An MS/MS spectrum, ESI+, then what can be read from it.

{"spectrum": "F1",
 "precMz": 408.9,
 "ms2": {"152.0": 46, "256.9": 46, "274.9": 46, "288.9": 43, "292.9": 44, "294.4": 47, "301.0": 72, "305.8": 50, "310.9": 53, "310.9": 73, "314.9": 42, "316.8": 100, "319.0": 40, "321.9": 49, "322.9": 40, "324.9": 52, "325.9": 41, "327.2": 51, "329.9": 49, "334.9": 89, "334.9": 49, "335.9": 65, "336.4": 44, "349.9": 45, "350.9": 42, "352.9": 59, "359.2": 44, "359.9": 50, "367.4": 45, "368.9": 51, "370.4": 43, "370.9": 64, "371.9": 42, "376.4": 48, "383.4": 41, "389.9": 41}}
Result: Likely inorganic or metal-containing ion. Estimated probability 0.65. Observed at 831 s.

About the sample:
Organism: Homo sapiens
Instrument: maXis
Clinical group: cystic fibrosis
Method: maXis qTOF, positive mode
Material: sputum
Extract: ethyl acetate then methanol
Title: 4y longitudinal
